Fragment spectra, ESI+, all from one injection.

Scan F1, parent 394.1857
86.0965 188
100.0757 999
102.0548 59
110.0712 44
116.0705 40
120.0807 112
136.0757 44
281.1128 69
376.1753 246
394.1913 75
Best ion formula, uncertain: C20H28NO7+. This scan alone may not settle the call. Eluted at 120 s.
Annotated peaks: 86.0965: C5H12N+ | 100.0757: C5H10NO+ | 102.0548: C4H8NO2+ | 116.0705: C5H10NO2+ | 120.0807: C8H10N+ | 136.0757: C8H10NO+ | 376.1753: C20H26NO6+ (loss of H2O)

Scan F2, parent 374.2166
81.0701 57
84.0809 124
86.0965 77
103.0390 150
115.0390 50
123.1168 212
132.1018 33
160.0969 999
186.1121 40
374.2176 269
Ranked ion formulas (unconfirmed): C18H32NO7+ (score 0.90, explains 89%). Under C18H32NO7+: assigned ions: 160.0969 C7H14NO3+, 123.1168 C9H15+, 115.0390 C5H7O3+, 103.0390 C4H7O3+, 81.0701 C6H9+. Eluted at 128 s.

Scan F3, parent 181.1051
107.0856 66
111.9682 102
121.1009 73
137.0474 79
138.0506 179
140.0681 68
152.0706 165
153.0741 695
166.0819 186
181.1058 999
The ion is C10H14NO2+. What was isolated is the M+1 isotope of that ion. Eluted at 222 s.

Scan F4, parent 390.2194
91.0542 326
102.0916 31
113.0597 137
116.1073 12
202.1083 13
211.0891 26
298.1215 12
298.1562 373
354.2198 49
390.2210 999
Ranked ion formulas (unconfirmed): C22H33NO3P+ (score 0.10, explains 70%); C23H33ClNO2+ (score 0.09, explains 75%). Low-mass fragments fit 113.0597 C6H9O2+, 102.0916 C5H12NO+, 91.0542 C7H7+. Often a marker: 91.0542 (benzyl or tropylium); isomers are possible. Eluted at 264 s.

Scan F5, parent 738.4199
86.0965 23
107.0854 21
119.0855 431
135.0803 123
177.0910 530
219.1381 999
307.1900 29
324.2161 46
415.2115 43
Ranked ion formulas (unconfirmed): C42H60NO10+ (score 0.55, explains 100%). The first would be C42H59NO10 as [M+H]+. Under C42H60NO10+: peaks explained: 415.2115 C24H31O6+, 324.2161 C18H30NO4+, 219.1381 C14H19O2+, 177.0910 C11H13O2+, 135.0803 C9H11O+, 119.0855 C9H11+. Eluted at 274 s.

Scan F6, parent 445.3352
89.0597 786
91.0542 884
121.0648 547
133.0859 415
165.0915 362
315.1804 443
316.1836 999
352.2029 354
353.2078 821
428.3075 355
The ion is C24H46NO6+. Likely class: Benzene and substituted derivatives. What was isolated is the M+1 isotope of that ion. Eluted at 317 s.

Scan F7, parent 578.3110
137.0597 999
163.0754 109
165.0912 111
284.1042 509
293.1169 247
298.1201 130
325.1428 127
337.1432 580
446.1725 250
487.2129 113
Ranked ion formulas (unconfirmed): C34H44NO7+ (score 0.67, explains 89%). Under C34H44NO7+: fragment formulas: 337.1432 C21H21O4+, 325.1428 C20H21O4+, 293.1169 C19H17O3+, 165.0912 C10H13O2+, 163.0754 C10H11O2+, 137.0597 C8H9O2+. Eluted at 350 s.

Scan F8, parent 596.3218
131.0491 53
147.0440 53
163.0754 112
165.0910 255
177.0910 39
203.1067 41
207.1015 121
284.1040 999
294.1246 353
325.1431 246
Ranked ion formulas (unconfirmed): C34H46NO8+ (score 0.70, explains 100%). Under C34H46NO8+: fragments: 325.1431 C20H21O4+, 207.1015 C12H15O3+, 203.1067 C13H15O2+, 165.0910 C10H13O2+, 163.0754 C10H11O2+, 147.0440 C9H7O2+, 131.0491 C9H7O+. Eluted at 365 s.

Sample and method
Source: Homo sapiens
Instrument: Q Exactive
Material: tooth powder
Clinical group: no disease reported
Extract: methanol-water (1:1)
Method: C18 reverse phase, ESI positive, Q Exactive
Title: phase2 1000 teeth
